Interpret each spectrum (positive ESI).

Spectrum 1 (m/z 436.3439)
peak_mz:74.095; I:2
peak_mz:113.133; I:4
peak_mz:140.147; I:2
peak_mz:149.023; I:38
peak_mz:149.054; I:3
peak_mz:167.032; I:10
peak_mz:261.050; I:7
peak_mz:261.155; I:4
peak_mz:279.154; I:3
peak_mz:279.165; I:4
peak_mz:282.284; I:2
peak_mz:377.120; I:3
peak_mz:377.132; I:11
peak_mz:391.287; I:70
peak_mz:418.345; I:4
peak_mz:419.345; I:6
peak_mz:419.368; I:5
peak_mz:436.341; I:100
C26H46NO4+; most likely C26H42O4 as [M+NH4]+. No structure assigned. This scan alone may not settle the call. Confidence 0.73. Retention 200 s.
Peak formulas, by exact mass: m/z 113.133 C8H17+; m/z 149.023 C8H5O3+; m/z 391.287 C24H39O4+; m/z 436.341 C26H46NO4+ (precursor)

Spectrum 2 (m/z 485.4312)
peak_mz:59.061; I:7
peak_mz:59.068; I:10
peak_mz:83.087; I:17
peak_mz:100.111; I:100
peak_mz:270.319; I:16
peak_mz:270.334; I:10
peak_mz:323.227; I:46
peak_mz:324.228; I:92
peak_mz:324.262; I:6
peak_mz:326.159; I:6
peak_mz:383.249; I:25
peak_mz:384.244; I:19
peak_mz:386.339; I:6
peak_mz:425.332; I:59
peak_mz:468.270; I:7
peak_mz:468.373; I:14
By mass alone: 100.111 C6H14N+, 83.087 C6H11+, 59.061 C2H7N2+. Retention 201 s.

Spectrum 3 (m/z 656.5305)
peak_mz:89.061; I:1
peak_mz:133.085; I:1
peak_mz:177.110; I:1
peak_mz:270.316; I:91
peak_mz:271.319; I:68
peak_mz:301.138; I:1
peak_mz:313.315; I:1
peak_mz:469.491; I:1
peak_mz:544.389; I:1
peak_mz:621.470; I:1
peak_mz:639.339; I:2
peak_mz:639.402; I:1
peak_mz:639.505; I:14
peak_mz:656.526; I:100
Ion formula probably C34H74NO10+. Confidence 0.79. Retention 201 s.
Peak formulas, by exact mass: m/z 270.316 C18H40N+; m/z 639.505 C34H71O10+; m/z 656.526 C34H74NO10+ (precursor)

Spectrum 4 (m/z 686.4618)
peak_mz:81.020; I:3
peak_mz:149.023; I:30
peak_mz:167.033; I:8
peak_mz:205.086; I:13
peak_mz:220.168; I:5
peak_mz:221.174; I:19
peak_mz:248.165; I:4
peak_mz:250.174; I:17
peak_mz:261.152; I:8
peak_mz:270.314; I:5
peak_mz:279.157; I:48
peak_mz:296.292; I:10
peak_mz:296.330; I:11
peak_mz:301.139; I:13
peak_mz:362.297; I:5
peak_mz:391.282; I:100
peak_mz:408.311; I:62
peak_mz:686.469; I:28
Ion formula probably C40H64NO8+. Another ion of the same compound would help confirm this. Confidence 0.68. Retention 201 s.
Peak formulas, by exact mass: m/z 149.023 C8H5O3+; m/z 205.086 C12H13O3+; m/z 220.168 C14H22NO+; m/z 221.174 C11H25O4+; m/z 270.314 C18H40N+; m/z 279.157 C16H23O4+; m/z 296.330 C20H42N+; m/z 391.282 C24H39O4+; m/z 408.311 C24H42NO4+; m/z 686.469 C40H64NO8+ (precursor)

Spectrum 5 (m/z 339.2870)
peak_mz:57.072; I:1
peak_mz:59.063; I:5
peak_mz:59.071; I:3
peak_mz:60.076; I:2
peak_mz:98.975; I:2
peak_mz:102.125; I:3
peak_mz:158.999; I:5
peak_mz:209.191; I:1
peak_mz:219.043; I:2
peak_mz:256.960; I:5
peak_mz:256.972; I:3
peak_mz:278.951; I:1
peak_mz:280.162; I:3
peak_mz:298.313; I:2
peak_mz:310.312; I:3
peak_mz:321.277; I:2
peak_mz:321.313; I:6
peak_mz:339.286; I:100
Precursor loses H2O to 321.277. Retention 202 s.

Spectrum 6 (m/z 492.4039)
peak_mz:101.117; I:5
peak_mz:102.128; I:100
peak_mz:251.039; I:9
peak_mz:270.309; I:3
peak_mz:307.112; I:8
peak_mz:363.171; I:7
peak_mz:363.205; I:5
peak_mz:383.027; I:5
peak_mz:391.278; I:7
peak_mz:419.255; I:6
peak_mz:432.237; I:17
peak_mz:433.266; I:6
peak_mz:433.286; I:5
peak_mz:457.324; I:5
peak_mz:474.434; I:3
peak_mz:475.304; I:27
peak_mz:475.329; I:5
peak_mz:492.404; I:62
Ion formula probably C30H54NO4+. This scan alone may not settle the call. Confidence 0.80. Retention 203 s.

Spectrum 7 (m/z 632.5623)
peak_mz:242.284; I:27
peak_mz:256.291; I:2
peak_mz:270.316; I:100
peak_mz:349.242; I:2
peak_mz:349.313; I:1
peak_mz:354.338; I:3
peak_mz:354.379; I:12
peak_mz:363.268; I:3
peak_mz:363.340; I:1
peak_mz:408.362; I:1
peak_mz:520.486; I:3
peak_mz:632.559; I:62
Candidate ion formulas, none certain: C40H74NO4+ (score 0.76, explains 70%). Under C40H74NO4+: main product ions: 270.316 C18H40N+, 242.284 C16H36N+. Retention 206 s.

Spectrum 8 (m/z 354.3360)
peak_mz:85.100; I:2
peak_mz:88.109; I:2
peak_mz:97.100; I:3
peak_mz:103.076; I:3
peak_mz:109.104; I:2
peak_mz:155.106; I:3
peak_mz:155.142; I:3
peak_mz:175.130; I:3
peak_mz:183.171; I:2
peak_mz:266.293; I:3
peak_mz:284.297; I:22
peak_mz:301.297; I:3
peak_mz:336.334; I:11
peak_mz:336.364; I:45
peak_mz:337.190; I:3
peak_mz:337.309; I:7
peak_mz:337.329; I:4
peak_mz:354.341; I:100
Precursor loses NH3 to 337.309. By mass alone: 103.076 C5H11O2+, 97.100 C7H13+. Retention 207 s.

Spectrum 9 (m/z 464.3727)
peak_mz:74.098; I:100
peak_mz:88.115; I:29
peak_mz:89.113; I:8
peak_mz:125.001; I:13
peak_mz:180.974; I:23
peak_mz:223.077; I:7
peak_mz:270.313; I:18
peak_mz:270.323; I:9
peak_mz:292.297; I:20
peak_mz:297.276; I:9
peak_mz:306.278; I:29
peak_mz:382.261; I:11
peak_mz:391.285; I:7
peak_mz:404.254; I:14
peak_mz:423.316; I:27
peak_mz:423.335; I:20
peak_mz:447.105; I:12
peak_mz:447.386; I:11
Ion formula probably C28H50NO4+. This scan alone may not settle the call. Retention 208 s.

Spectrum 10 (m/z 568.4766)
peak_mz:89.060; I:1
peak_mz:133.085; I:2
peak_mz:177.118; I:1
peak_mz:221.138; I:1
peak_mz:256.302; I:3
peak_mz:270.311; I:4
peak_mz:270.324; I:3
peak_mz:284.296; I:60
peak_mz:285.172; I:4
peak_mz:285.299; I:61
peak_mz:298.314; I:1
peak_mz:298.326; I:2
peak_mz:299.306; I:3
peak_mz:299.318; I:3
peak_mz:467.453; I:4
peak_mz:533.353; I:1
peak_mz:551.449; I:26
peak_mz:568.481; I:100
Ion formula probably C30H66NO8+. This scan alone may not settle the call. Confidence 0.68. Retention 209 s.
Peak formulas, by exact mass: m/z 284.296 C18H38NO+; m/z 285.172 C15H25O5+; m/z 551.449 C30H63O8+; m/z 568.481 C30H66NO8+ (precursor)

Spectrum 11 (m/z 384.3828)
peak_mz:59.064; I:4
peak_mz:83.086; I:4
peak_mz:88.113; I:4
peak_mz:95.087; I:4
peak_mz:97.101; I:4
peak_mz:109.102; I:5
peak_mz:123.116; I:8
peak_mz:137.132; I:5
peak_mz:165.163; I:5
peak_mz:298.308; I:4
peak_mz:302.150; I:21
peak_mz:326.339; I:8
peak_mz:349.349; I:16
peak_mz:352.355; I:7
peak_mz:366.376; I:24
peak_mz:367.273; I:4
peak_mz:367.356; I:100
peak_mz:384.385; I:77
Ion formula probably C24H50NO2+. This scan alone may not settle the call. Confidence 0.79. Retention 210 s.
Peak formulas, by exact mass: m/z 83.086 C6H11+; m/z 95.087 C7H11+; m/z 109.102 C8H13+; m/z 123.116 C9H15+; m/z 137.132 C10H17+; m/z 349.349 C24H45O+; m/z 366.376 C24H48NO+; m/z 367.356 C24H47O2+; m/z 384.385 C24H50NO2+ (precursor)

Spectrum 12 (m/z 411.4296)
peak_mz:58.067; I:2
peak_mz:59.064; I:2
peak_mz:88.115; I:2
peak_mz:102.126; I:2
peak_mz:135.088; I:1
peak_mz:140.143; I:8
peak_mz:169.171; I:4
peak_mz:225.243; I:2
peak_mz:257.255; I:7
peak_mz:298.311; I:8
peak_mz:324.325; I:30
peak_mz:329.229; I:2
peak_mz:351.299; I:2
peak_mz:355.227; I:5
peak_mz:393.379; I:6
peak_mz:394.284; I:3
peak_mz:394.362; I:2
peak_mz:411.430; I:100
Ion formula probably C26H55N2O+. Confidence 0.66. Retention 210 s.
Peak formulas, by exact mass: m/z 140.143 C9H18N+; m/z 169.171 C10H21N2+; m/z 298.311 C19H40NO+; m/z 324.325 C21H42NO+; m/z 411.430 C26H55N2O+ (precursor)
Structure candidates for C26H55N2O [M]+, most likely first: diethyl-methyl-[3-(octadecanoylamino)propyl]azanium, CCCCCCCCCCCCCCCCCC(=O)NCCC[N+](C)(CC)CC: 0.34; dimethyl-[3-(octadecanoylamino)propyl]-propan-2-ylazanium, CCCCCCCCCCCCCCCCCC(=O)NCCC[N+](C)(C)C(C)C: 0.04; something else: 0.62

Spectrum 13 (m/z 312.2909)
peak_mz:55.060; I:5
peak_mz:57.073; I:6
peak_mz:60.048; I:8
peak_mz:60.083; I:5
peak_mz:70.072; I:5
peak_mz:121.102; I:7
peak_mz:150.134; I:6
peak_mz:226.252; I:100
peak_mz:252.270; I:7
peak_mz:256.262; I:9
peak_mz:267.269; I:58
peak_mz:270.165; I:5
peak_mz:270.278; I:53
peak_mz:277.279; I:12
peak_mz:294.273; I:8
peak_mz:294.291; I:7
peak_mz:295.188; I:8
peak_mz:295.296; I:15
Ion formula probably C19H38NO2+. Confidence 0.75. Retention 212 s.
Peak formulas, by exact mass: m/z 121.102 C9H13+; m/z 226.252 C15H32N+; m/z 252.270 C17H34N+; m/z 256.262 C16H34NO+; m/z 267.269 C18H35O+; m/z 270.278 C17H36NO+

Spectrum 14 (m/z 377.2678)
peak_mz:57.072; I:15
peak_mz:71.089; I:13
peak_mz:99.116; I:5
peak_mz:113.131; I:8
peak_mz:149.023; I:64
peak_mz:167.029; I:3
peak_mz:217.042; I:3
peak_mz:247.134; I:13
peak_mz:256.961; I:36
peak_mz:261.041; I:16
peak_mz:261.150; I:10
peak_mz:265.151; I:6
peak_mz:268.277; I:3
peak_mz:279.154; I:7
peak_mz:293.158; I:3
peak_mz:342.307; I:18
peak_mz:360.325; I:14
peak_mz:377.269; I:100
C23H37O4+; most likely C23H36O4 as [M+H]+. No structure assigned. Retention 212 s.

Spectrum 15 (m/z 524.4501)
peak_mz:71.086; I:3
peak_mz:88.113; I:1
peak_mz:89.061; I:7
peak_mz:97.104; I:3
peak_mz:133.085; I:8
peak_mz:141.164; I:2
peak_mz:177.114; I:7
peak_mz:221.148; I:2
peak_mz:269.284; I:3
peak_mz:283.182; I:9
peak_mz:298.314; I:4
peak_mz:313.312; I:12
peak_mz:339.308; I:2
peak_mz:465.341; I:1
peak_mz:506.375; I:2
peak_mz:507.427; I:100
Candidate ion formulas, none certain: C32H62NO2S+ (score 0.75, explains 66%). Under C32H62NO2S+: fragment formulas: 507.427 C32H59O2S+, 313.312 C20H41O2+. Precursor loses NH3 to 507.427. Retention 213 s.

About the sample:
Sample origin: Mus musculus
This injection: material: dorsal root ganglia; treatment: control diet; time: 24 weeks of age; strain: C57BL/6
Title: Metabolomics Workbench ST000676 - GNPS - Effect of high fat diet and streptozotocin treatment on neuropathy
